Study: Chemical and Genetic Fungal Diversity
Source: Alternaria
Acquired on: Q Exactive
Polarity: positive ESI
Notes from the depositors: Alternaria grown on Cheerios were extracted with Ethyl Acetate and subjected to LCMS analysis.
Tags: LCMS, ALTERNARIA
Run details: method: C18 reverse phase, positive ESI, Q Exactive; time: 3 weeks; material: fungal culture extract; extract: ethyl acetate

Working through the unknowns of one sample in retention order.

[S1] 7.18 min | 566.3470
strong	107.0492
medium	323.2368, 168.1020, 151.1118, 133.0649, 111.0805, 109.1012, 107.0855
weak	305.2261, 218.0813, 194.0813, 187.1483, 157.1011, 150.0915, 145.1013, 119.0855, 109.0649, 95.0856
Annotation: Ion formula probably C34H48NO6+. Confidence 0.56.
Peaks: 323.2368 = C23H31O+ | 305.2261 = C23H29+ | 218.0813 = C12H12NO3+ | 194.0813 = C10H12NO3+ | 187.1483 = C14H19+ | 168.1020 = C9H14NO2+ | 157.1011 = C12H13+ | 151.1118 = C10H15O+ | 150.0915 = C9H12NO+ | 145.1013 = C11H13+ | 133.0649 = C9H9O+ | 119.0855 = C9H11+ | 111.0805 = C7H11O+ | 109.1012 = C8H13+ | 109.0649 = C7H9O+ | 107.0855 = C8H11+ | 107.0492 = C7H7O+ | 95.0856 = C7H11+

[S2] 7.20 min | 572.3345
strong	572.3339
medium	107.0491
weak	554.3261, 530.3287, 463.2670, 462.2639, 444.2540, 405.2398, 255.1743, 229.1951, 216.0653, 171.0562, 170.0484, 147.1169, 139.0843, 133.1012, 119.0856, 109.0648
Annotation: Fragments with one fitting formula: 119.0856 C9H11+, 109.0648 C7H9O+, 107.0491 C7H7O+. No confident formula. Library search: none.

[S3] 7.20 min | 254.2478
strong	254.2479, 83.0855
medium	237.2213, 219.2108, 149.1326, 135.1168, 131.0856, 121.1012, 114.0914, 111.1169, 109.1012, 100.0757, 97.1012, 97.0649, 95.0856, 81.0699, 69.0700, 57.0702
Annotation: Ion C16H32NO+, likely [M+H]+ of C16H31NO; structure open. Likely class: Fatty Acyls. Confidence 0.74.
Peaks: 254.2479 = precursor | 237.2213 = C16H29O+ loss of NH3 | 219.2108 = C16H27+ loss of H2O + NH3 | 114.0914 = C6H12NO+ loss of C10H20 | 111.1169 = C8H15+ loss of C8H17NO | 109.1012 = C8H13+ loss of C8H19NO | 100.0757 = C5H10NO+ loss of C11H22 | 97.1012 = C7H13+ loss of C9H19NO | 97.0649 = C6H9O+ loss of C10H23N | 95.0856 = C7H11+ loss of C9H21NO | 83.0855 = C6H11+ loss of C10H21NO | 81.0699 = C6H9+ loss of C10H23NO | 69.0700 = C5H9+ loss of C11H23NO | 57.0702 = C4H9+ loss of C12H23NO

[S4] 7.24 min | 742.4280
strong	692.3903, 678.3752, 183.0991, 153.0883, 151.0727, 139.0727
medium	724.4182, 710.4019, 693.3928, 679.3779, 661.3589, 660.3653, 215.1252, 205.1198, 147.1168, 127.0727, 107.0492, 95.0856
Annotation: Losses from the precursor: H2O to 724.4182, CH4O to 710.4019. Fragments with one fitting formula: 107.0492 C7H7O+, 95.0856 C7H11+. Candidate ion formulas, none certain: C43H61NNaO8+, score 0.12. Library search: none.

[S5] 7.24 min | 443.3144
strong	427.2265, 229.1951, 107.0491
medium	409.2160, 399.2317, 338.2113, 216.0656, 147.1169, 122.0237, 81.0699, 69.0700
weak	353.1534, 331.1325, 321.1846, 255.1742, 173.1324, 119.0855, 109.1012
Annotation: Ion formula probably C28H43O4+. A better scan would help confirm this. Confidence 0.69.
Peaks: 255.1742 = C18H23O+ loss of C10H20O3 | 229.1951 = C17H25+ | 173.1324 = C13H17+ | 119.0855 = C9H11+ | 109.1012 = C8H13+ | 107.0491 = C7H7O+ | 81.0699 = C6H9+ | 69.0700 = C5H9+

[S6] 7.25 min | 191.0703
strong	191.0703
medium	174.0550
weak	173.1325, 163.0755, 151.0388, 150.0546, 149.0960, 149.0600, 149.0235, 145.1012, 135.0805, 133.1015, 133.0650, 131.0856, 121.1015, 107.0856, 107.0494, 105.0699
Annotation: Probably not a sample metabolite as such: calcium adduct ion, CaC5H15N2O3+. Confidence 0.57.

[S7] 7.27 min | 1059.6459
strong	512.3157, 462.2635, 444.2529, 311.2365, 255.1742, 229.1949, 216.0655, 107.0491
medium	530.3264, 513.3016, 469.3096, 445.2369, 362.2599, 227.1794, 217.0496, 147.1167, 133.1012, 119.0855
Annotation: Ion formula probably C68H87N2O8+. This ion alone may not settle the call. Confidence 0.88.
Peaks: 513.3016 = C34H41O4+ | 512.3157 = C34H42NO3+ | 469.3096 = C33H41O2+ | 462.2635 = C29H36NO4+ | 445.2369 = C29H33O4+ | 444.2529 = C29H34NO3+ | 362.2599 = C26H34O+• | 311.2365 = C22H31O+ | 255.1742 = C18H23O+ | 229.1949 = C17H25+ | 227.1794 = C17H23+ | 217.0496 = C12H9O4+ | 216.0655 = C12H10NO3+ | 119.0855 = C9H11+ | 107.0491 = C7H7O+

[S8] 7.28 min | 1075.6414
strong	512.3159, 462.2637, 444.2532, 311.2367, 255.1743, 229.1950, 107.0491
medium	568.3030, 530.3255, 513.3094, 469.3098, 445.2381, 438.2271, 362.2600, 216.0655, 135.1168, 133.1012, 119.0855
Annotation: Fragments with one fitting formula: 119.0855 C9H11+, 107.0491 C7H7O+. No confident formula. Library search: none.

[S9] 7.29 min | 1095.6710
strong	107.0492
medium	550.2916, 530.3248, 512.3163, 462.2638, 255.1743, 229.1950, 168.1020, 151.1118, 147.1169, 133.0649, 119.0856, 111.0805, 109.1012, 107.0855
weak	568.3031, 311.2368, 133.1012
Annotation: Fragments with one fitting formula: 151.1118 C10H15O+, 119.0856 C9H11+, 111.0805 C7H11O+, 109.1012 C8H13+, 107.0855 C8H11+, 107.0492 C7H7O+. No confident formula. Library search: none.

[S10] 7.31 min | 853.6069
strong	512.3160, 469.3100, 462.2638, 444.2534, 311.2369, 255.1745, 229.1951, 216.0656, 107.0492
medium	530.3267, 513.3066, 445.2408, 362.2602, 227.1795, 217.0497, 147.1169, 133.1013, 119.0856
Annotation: Fragments with one fitting formula: 119.0856 C9H11+, 107.0492 C7H7O+. No confident formula. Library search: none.

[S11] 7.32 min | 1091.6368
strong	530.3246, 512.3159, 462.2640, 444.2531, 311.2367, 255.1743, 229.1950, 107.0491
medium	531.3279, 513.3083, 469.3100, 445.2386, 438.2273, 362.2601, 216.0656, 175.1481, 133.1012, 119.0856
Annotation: Ion C68H87N2O10+, likely [2M+H]+ of C34H43NO5; structure open. This ion alone may not settle the call. Confidence 0.81.
Peaks: 513.3083 = C30H43NO6+• | 512.3159 = C34H42NO3+ | 469.3100 = C33H41O2+ | 462.2640 = C29H36NO4+ | 445.2386 = C29H33O4+ | 444.2531 = C29H34NO3+ | 438.2273 = C26H32NO5+ | 362.2601 = C26H34O+• | 311.2367 = C22H31O+ | 255.1743 = C18H23O+ | 229.1950 = C17H25+ | 216.0656 = C12H10NO3+ | 175.1481 = C13H19+ | 119.0856 = C9H11+ | 107.0491 = C7H7O+

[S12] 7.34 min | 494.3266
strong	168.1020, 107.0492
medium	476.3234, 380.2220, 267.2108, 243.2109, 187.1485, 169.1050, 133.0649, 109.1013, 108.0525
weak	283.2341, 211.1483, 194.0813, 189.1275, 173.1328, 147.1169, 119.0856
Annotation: Ion C31H44NO4+, likely [M+H]+ of C31H43NO4; structure open. Confidence 0.79.
Peaks: 380.2220 = C24H30NO3+ loss of C7H14O | 267.2108 = C20H27+ | 243.2109 = C18H27+ | 211.1483 = C16H19+ | 194.0813 = C10H12NO3+ | 189.1275 = C13H17O+ | 187.1485 = C14H19+ | 173.1328 = C13H17+ | 168.1020 = C9H14NO2+ | 133.0649 = C9H9O+ | 119.0856 = C9H11+ | 109.1013 = C8H13+ | 107.0492 = C7H7O+

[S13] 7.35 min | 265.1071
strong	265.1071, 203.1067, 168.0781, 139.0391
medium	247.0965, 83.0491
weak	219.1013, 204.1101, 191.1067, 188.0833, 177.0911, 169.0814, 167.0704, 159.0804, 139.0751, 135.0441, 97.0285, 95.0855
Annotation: [M+H]+ of C14H16O5; a weak lead is COc1cc(C(C)C2OC(=O)C=C2C)oc(=O)c1C or something close to it. Confidence 0.51.
Peaks: 265.1071 = precursor | 247.0965 = C14H15O4+ loss of H2O | 219.1013 = C13H15O3+ loss of CH2O2 | 203.1067 = C13H15O2+ loss of CH2O3 | 191.1067 = C12H15O2+ loss of C2H2O3 | 177.0911 = C11H13O2+ loss of C3H4O3 | 168.0781 = C9H12O3+• | 167.0704 = C9H11O3+ loss of C5H6O2 | 159.0804 = C11H11O+ loss of C3H6O4 | 139.0751 = C8H11O2+ loss of C6H6O3 | 139.0391 = C7H7O3+ loss of C7H10O2 | 135.0441 = C8H7O2+ loss of C6H10O3 | 97.0285 = C5H5O2+ loss of C9H12O3 | 95.0855 = C7H11+ loss of C7H6O5 | 83.0491 = C5H7O+ loss of C9H10O4
Chance of each structure for C14H16O5 [M+H]+: COc1cc(C(C)C2OC(=O)C=C2C)oc(=O)c1C 31% | not listed 69%

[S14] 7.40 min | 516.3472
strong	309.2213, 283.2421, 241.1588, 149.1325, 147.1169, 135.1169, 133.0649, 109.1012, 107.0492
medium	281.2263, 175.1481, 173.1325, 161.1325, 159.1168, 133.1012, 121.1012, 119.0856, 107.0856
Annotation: Candidate ion formulas, none certain: C34H46NO3+, score 0.80. If C34H46NO3+: assigned ions: 309.2213 C22H29O+, 283.2421 C21H31+, 281.2263 C21H29+, 241.1588 C17H21O+, 175.1481 C13H19+, 173.1325 C13H17+, 161.1325 C12H17+, 159.1168 C12H15+, 149.1325 C11H17+, 133.0649 C9H9O+, 119.0856 C9H11+, 109.1012 C8H13+, 107.0856 C8H11+, 107.0492 C7H7O+. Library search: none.

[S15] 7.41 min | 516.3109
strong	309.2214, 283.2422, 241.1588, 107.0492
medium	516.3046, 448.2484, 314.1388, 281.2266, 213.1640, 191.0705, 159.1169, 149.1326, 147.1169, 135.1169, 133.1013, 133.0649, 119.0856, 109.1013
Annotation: Losses from the precursor: C5H8 to 448.2484. Candidate ion formulas, none certain: C33H42NO4+, score 0.88; C25H46N3O6S+, score 0.08. If C33H42NO4+: fragments: 448.2484 C28H34NO4+, 314.1388 C18H20NO4+, 309.2214 C22H29O+, 283.2422 C21H31+, 281.2266 C21H29+, 241.1588 C17H21O+, 213.1640 C16H21+, 191.0705 C11H11O3+, 159.1169 C12H15+, 149.1326 C11H17+, 133.0649 C9H9O+, 119.0856 C9H11+, 109.1013 C8H13+, 107.0492 C7H7O+. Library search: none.

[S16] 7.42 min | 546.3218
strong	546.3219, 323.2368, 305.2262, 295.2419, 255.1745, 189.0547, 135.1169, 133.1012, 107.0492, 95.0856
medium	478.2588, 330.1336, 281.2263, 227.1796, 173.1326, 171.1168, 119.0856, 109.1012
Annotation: Ion formula probably C34H44NO5+. Confidence 0.81.
Peaks: 546.3219 = precursor | 478.2588 = C29H36NO5+ loss of C5H8 | 330.1336 = C18H20NO5+ | 323.2368 = C23H31O+ | 305.2262 = C23H29+ | 295.2419 = C22H31+ | 281.2263 = C21H29+ | 255.1745 = C18H23O+ | 227.1796 = C17H23+ | 189.0547 = C11H9O3+ | 173.1326 = C13H17+ | 171.1168 = C13H15+ | 119.0856 = C9H11+ | 109.1012 = C8H13+ | 107.0492 = C7H7O+ | 95.0856 = C7H11+

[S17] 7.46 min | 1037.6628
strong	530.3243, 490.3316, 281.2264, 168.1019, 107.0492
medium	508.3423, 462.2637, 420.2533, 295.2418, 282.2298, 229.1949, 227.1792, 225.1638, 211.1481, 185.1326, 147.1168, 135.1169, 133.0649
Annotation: Fragments with one fitting formula: 107.0492 C7H7O+. No confident formula. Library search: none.

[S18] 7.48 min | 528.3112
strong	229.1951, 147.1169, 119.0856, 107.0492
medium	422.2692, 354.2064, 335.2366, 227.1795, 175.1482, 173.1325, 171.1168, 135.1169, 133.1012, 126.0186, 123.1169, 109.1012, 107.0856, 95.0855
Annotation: Ion formula probably C34H42NO4+. Confidence 0.77.
Peaks: 422.2692 = C27H36NO3+ loss of C7H6O | 354.2064 = C22H28NO3+ loss of C12H14O | 335.2366 = C24H31O+ loss of C10H11NO3 | 229.1951 = C17H25+ | 227.1795 = C17H23+ | 175.1482 = C13H19+ | 173.1325 = C13H17+ | 171.1168 = C13H15+ | 126.0186 = C5H4NO3+ | 123.1169 = C9H15+ | 119.0856 = C9H11+ | 109.1012 = C8H13+ | 107.0856 = C8H11+ | 107.0492 = C7H7O+ | 95.0855 = C7H11+
Chance of each structure for C34H41NO4 [M+H]+: C=CC(C)=CC1(C)C=C(C)C2C3CC(C)CC(C)C3C3Oc4ccc(cc4)CC4C(=O)NC(=O)C4C(=O)C1C32 15% | C=CC(C)=CC1(C)C=C(C)C2C3CC(C)CC(C)C3C3Oc4ccc(cc4)CC4(O)C=C(C(=O)N4)C(=O)C1C32 10% | Phomapyrrolidone B, CC1=CC2(C)C(=C(C)C3C4CC(C)CC(C)C4C4Oc5ccc(cc5)CC5C(O)=NC(=O)C5C(=O)C2C43)C1C 8% | CC1=CC2(C)C(=C(C)C3C4CC(C)CC(C)C4C4Oc5ccc(cc5)CC5(O)C=C(C(=O)C2C43)C(O)=N5)C1C 3% | not listed 64%

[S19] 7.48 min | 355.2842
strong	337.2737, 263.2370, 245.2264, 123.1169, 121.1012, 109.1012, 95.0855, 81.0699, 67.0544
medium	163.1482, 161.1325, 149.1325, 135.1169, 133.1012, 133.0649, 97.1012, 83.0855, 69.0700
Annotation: Ion C21H39O4+, likely [M+H]+ of C21H38O4; structure open. Confidence 0.97.
Peaks: 337.2737 = C21H37O3+ loss of H2O | 263.2370 = C18H31O+ loss of C3H8O3 | 245.2264 = C18H29+ loss of C3H10O4 | 163.1482 = C12H19+ loss of C9H20O4 | 161.1325 = C12H17+ loss of C9H22O4 | 149.1325 = C11H17+ | 133.0649 = C9H9O+ | 123.1169 = C9H15+ | 109.1012 = C8H13+ | 97.1012 = C7H13+ | 95.0855 = C7H11+ | 83.0855 = C6H11+ | 81.0699 = C6H9+ | 69.0700 = C5H9+ | 67.0544 = C5H7+

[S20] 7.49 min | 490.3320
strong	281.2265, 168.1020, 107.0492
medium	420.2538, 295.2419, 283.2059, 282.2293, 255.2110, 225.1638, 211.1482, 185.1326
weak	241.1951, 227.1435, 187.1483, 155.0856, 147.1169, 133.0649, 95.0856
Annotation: Candidate ion formulas, none certain: C32H44NO3+, score 0.85. The first would be C32H43NO3 as [M+H]+. If C32H44NO3+: main product ions: 420.2538 C27H34NO3+, 295.2419 C22H31+, 283.2059 C20H27O+, 281.2265 C21H29+, 255.2110 C19H27+, 241.1951 C18H25+, 227.1435 C16H19O+, 225.1638 C17H21+, 211.1482 C16H19+, 187.1483 C14H19+, 185.1326 C14H17+, 168.1020 C9H14NO2+, 155.0856 C12H11+, 133.0649 C9H9O+, 107.0492 C7H7O+, 95.0856 C7H11+. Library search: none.

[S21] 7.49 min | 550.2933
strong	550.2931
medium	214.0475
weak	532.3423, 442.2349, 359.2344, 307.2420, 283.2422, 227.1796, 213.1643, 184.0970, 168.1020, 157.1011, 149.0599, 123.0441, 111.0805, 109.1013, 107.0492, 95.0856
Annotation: Ion formula probably C34H41NNaO4+. This ion alone may not settle the call. Confidence 0.75.
Peaks: 550.2931 = precursor | 442.2349 = C27H33NNaO3+ loss of C7H8O | 359.2344 = C24H32NaO+ loss of C10H9NO3 | 307.2420 = C23H31+ | 283.2422 = C21H31+ | 227.1796 = C17H23+ | 214.0475 = C10H9NNaO3+ | 213.1643 = C16H21+ | 184.0970 = C9H14NO3+ | 168.1020 = C9H14NO2+ | 157.1011 = C12H13+ | 149.0599 = C9H9O2+ | 123.0441 = C7H7O2+ | 111.0805 = C7H11O+ | 109.1013 = C8H13+ | 107.0492 = C7H7O+ | 95.0856 = C7H11+

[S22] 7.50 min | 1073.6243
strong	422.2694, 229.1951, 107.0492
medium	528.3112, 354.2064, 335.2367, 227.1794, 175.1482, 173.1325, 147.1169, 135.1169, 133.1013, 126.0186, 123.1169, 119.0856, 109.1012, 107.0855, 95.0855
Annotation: Fragments with one fitting formula: 173.1325 C13H17+, 126.0186 C5H4NO3+, 123.1169 C9H15+, 119.0856 C9H11+, 109.1012 C8H13+, 107.0855 C8H11+, 107.0492 C7H7O+, 95.0855 C7H11+. No confident formula. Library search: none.

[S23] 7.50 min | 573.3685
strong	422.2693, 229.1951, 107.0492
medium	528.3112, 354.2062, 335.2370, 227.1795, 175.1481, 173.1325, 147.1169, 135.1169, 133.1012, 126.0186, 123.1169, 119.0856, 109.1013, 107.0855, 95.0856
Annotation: Losses from the precursor: C2H7N to 528.3112. Candidate ion formulas, none certain: C36H49N2O4+, score 0.54. If C36H49N2O4+: peaks explained: 528.3112 C34H42NO4+, 422.2693 C27H36NO3+, 354.2062 C22H28NO3+, 335.2370 C24H31O+, 229.1951 C17H25+, 227.1795 C17H23+, 175.1481 C13H19+, 173.1325 C13H17+, 126.0186 C5H4NO3+, 123.1169 C9H15+, 119.0856 C9H11+, 109.1013 C8H13+, 107.0855 C8H11+, 107.0492 C7H7O+, 95.0856 C7H11+. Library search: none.

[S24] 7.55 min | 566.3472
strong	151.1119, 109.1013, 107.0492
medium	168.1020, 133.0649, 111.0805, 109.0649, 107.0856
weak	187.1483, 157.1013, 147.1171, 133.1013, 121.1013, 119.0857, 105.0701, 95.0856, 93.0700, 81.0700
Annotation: Ion formula probably C34H48NO6+. Confidence 0.56.
Peaks: 187.1483 = C14H19+ | 168.1020 = C9H14NO2+ | 157.1013 = C12H13+ | 151.1119 = C10H15O+ | 133.0649 = C9H9O+ | 119.0857 = C9H11+ | 111.0805 = C7H11O+ | 109.1013 = C8H13+ | 109.0649 = C7H9O+ | 107.0856 = C8H11+ | 107.0492 = C7H7O+ | 105.0701 = C8H9+ | 95.0856 = C7H11+ | 93.0700 = C7H9+ | 81.0700 = C6H9+

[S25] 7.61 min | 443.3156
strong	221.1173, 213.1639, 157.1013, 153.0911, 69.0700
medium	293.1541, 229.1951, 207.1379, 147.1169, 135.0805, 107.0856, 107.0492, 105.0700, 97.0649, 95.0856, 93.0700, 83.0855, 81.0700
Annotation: Ion formula probably C28H43O4+. Confidence 0.78.
Peaks: 229.1951 = C17H25+ | 221.1173 = C13H17O3+ | 213.1639 = C16H21+ | 207.1379 = C13H19O2+ | 157.1013 = C12H13+ | 153.0911 = C9H13O2+ | 135.0805 = C9H11O+ | 107.0856 = C8H11+ | 107.0492 = C7H7O+ | 105.0700 = C8H9+ | 97.0649 = C6H9O+ | 95.0856 = C7H11+ | 93.0700 = C7H9+ | 83.0855 = C6H11+ | 81.0700 = C6H9+ | 69.0700 = C5H9+
